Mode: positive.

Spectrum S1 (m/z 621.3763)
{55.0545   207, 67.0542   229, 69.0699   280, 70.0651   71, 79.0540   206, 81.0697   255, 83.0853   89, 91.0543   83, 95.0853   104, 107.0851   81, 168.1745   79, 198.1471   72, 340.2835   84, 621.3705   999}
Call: Low-mass fragments fit 168.1745 C11H22N+, 107.0851 C8H11+, 95.0853 C7H11+, 91.0543 C7H7+, 83.0853 C6H11+, 81.0697 C6H9+, 79.0540 C6H7+, 70.0651 C4H8N+, 69.0699 C5H9+, 67.0542 C5H7+, 55.0545 C4H7+. Commonly read as 91.0543 (benzyl or tropylium), 70.0651 (proline immonium), though other structures fit. Formula: undetermined. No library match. Collision energy 27.5.

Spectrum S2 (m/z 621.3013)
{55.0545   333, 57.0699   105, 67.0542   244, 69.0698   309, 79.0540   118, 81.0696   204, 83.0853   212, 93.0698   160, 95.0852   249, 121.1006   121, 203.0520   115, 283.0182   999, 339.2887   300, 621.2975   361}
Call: Ion C27H51NaO12P+, likely [M+Na]+ of C27H51O12P; structure open. Class: Glycerophospholipids. Confidence 0.96. Collision energy 27.5.
Annotated peaks: 55.0545 = C4H7+; 57.0699 = C4H9+; 67.0542 = C5H7+; 69.0698 = C5H9+; 79.0540 = C6H7+; 81.0696 = C6H9+; 83.0853 = C6H11+; 93.0698 = C7H9+; 95.0852 = C7H11+; 121.1006 = C9H13+; 203.0520 = C6H12NaO6+; 283.0182 = C6H13NaO9P+; 339.2887 = C21H39O3+; 621.2975 = C27H51NaO12P+ (precursor)

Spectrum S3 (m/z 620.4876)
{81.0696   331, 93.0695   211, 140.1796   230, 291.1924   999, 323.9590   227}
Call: Low-mass fragments fit 93.0695 C7H9+, 81.0696 C6H9+. Formula: undetermined. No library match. Collision energy 27.5.

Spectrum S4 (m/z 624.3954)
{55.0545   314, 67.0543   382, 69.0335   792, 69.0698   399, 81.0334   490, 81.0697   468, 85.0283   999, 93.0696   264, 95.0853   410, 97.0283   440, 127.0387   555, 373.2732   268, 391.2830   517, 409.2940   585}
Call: [M+NH4]+ of C30H54O12; a weak lead is CCCCCCCCC=CCCCCCCCC(=O)OCC1OC(OC2OC(CO)C(O)C(O)C2O)C(O)C(O)C1O or something close to it. Confidence 0.50. Collision energy 27.5.
Annotated peaks: 55.0545 = C4H7+; 67.0543 = C5H7+; 69.0335 = C4H5O+; 69.0698 = C5H9+; 81.0334 = C5H5O+; 81.0697 = C6H9+; 85.0283 = C4H5O2+; 93.0696 = C7H9+; 95.0853 = C7H11+; 97.0283 = C5H5O2+; 127.0387 = C6H7O3+

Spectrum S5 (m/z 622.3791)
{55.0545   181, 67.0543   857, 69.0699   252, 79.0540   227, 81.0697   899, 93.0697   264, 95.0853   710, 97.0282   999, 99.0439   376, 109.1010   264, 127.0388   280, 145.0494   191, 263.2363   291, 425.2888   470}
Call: [M+NH4]+ of C30H52O12; a weak lead is CCCCCC=CCC=CCCCCCCCC(=O)OCC1OC(OC2OC(CO)C(O)C(O)C2O)C(O)C(O)C1O or something close to it. Confidence 0.52. Collision energy 27.5.
Ranked candidates for C30H52O12 [M+NH4]+: CCCCCC=CCC=CCCCCCCCC(=O)OCC1(OC2OC(CO)C(O)C(O)C2O)OC(CO)C(O)C1O 0.06; CCCCCC=CCC=CCCCCCCCC(=O)OCC1OC(OC2(CO)OC(CO)C(O)C2O)C(O)C(O)C1O 0.06; CCCCCC=CCC=CCCCCCCCC(=O)OCC1OC(CO)(OC2OC(CO)C(O)C(O)C2O)C(O)C1O 0.03; CCCCCC=CCC=CCCCCCCCC(=O)OCC1OC(OC2OC(CO)C(O)C(O)C2O)C(O)C(O)C1O 0.03; something else 0.82
Annotated peaks: 55.0545 = C4H7+; 67.0543 = C5H7+; 69.0699 = C5H9+; 79.0540 = C6H7+; 81.0697 = C6H9+; 93.0697 = C7H9+; 95.0853 = C7H11+; 97.0282 = C5H5O2+; 99.0439 = C5H7O2+; 109.1010 = C8H13+; 127.0388 = C6H7O3+; 145.0494 = C6H9O4+; 263.2363 = C18H31O+; 425.2888 = C24H41O6+ loss of C6H15NO6

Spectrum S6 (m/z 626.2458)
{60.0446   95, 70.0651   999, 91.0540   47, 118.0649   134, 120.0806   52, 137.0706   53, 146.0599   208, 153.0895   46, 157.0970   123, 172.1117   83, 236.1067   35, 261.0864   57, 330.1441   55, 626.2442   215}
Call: Low-mass fragments fit 172.1117 C12H14N+, 157.0970 C7H13N2O2+, 137.0706 C7H9N2O+, 120.0806 C8H10N+, 118.0649 C8H8N+, 70.0651 C4H8N+, 60.0446 C2H6NO+. Commonly read as 70.0651 (proline immonium), though other structures fit. Formula: undetermined. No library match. Collision energy 27.5.

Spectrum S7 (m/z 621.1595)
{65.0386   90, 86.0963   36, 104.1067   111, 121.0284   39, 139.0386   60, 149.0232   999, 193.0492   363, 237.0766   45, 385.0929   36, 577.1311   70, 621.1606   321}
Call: Tentatively O=C1OCCOCCOC(=O)c2ccc(cc2)C(=O)OCCOC(=O)c2ccc(cc2)C(=O)OCCOC(=O)c2ccc1cc2 (C32H28O13, [M+H]+). Confidence 0.54. Collision energy 27.5.
Ranked candidates for C32H28O13 [M+H]+: O=C1OCCOCCOC(=O)c2ccc(cc2)C(=O)OCCOC(=O)c2ccc(cc2)C(=O)OCCOC(=O)c2ccc1cc2 0.54; something else 0.46
Annotated peaks: 65.0386 = C5H5+; 139.0386 = C7H7O3+; 149.0232 = C8H5O3+; 193.0492 = C10H9O4+; 577.1311 = C30H25O12+ loss of C2H4O; 621.1606 = C32H29O13+ (precursor)

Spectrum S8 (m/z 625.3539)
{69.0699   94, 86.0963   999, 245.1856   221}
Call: Low-mass fragments fit 86.0963 C5H12N+, 69.0699 C5H9+. Commonly read as 86.0963 (leucine or isoleucine immonium), though other structures fit. Tentative formulas, best first: C28H53N2O13+ (95% of fragment height). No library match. Collision energy 27.5.

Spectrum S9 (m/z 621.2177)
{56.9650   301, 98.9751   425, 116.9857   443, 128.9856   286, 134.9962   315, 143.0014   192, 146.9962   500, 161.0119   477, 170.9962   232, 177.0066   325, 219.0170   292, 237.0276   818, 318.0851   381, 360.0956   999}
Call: Formula: undetermined. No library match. Collision energy 27.5.

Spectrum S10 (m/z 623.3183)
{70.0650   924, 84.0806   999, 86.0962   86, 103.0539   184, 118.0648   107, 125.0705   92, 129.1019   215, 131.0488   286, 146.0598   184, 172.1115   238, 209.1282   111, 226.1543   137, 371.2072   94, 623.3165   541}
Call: Tentative composition C32H43N6O7+. Confidence 0.59. Collision energy 27.5.
Annotated peaks: 70.0650 = C4H8N+; 84.0806 = C5H10N+; 86.0962 = C5H12N+; 103.0539 = C8H7+; 118.0648 = C8H8N+; 125.0705 = C6H9N2O+; 129.1019 = C6H13N2O+; 131.0488 = C9H7O+; 146.0598 = C9H8NO+; 172.1115 = C12H14N+; 209.1282 = C11H17N2O2+; 226.1543 = C11H20N3O2+; 623.3165 = C32H43N6O7+ (precursor)

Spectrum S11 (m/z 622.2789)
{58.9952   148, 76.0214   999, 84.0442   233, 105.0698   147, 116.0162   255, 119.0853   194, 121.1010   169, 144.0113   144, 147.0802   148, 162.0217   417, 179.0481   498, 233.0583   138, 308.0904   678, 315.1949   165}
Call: Tentative composition C30H44N3O9S+. Class: Carboxylic acids and derivatives. Confidence 0.76. Collision energy 27.5.
Annotated peaks: 58.9952 = C2H3S+; 76.0214 = C2H6NS+; 84.0442 = C4H6NO+; 105.0698 = C8H9+; 116.0162 = C4H6NOS+; 119.0853 = C9H11+; 121.1010 = C9H13+; 144.0113 = C5H6NO2S+; 147.0802 = C10H11O+; 162.0217 = C5H8NO3S+; 315.1949 = C20H27O3+

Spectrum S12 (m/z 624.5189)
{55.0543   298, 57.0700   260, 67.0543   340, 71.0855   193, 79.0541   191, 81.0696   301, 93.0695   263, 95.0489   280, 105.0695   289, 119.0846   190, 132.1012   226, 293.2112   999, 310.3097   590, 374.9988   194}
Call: Tentative composition C37H70NO6+. Confidence 0.56. Collision energy 27.5.
Annotated peaks: 55.0543 = C4H7+; 57.0700 = C4H9+; 67.0543 = C5H7+; 71.0855 = C5H11+; 79.0541 = C6H7+; 81.0696 = C6H9+; 93.0695 = C7H9+; 95.0489 = C6H7O+; 105.0695 = C8H9+; 119.0846 = C9H11+; 132.1012 = C6H14NO2+; 293.2112 = C18H29O3+; 310.3097 = C20H40NO+

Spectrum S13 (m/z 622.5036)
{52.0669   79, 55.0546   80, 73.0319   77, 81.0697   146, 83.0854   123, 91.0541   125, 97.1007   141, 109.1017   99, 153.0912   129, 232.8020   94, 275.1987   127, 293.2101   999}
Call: Ion C37H68NO6+, likely [M+NH4]+ of C37H64O6; structure open. Confidence 0.73. Collision energy 27.5.
Ranked candidates for C37H64O6 [M+NH4]+: Chamuvarinin, CCCCCCC1CCCC(C2CCC(C3CCC(C(O)CCCCCCCCCCCCC4=CC(C)OC4=O)O3)O2)O1 0.34; something else 0.66
Annotated peaks: 55.0546 = C4H7+; 81.0697 = C6H9+; 83.0854 = C6H11+; 91.0541 = C7H7+; 97.1007 = C7H13+; 109.1017 = C8H13+; 153.0912 = C9H13O2+; 293.2101 = C18H29O3+

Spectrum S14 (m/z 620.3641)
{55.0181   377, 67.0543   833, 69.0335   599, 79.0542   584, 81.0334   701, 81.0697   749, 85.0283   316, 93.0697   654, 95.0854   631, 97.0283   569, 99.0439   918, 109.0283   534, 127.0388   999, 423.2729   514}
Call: [M+NH4]+ of C30H50O12; a weak lead is CCC=CCC=CCC=CCCCCCCCC(=O)OCC1OC(CO)(OC2OC(CO)C(O)C(O)C2O)C(O)C1O or something close to it. Confidence 0.51. Collision energy 27.5.
Ranked candidates for C30H50O12 [M+NH4]+: CCC=CCC=CCC=CCCCCCCCC(=O)OCC1OC(CO)(OC2OC(CO)C(O)C(O)C2O)C(O)C1O 0.08; CCC=CCC=CCC=CCCCCCCCC(=O)OCC1OC(OC2(CO)OC(CO)C(O)C2O)C(O)C(O)C1O 0.07; CCC=CCC=CCC=CCCCCCCCC(=O)OCC1(OC2OC(CO)C(O)C(O)C2O)OC(CO)C(O)C1O 0.07; something else 0.78
Annotated peaks: 55.0181 = C3H3O+; 67.0543 = C5H7+; 69.0335 = C4H5O+; 79.0542 = C6H7+; 81.0334 = C5H5O+; 81.0697 = C6H9+; 85.0283 = C4H5O2+; 93.0697 = C7H9+; 95.0854 = C7H11+; 97.0283 = C5H5O2+; 99.0439 = C5H7O2+; 109.0283 = C6H5O2+; 127.0388 = C6H7O3+; 423.2729 = C24H39O6+ loss of C6H15NO6

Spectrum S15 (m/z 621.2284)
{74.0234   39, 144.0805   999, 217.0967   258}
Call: Low-mass fragments fit 144.0805 C10H10N+. Tentative formulas, best first: C29H37N2O13+ (93% of fragment height). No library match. Collision energy 27.5.

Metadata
Species named by the depositors: Manihot esculenta
MS platform: Q Exactive
Data set: Reference metabolome of Manihot esculenta, several tissues, redundant spectra removed
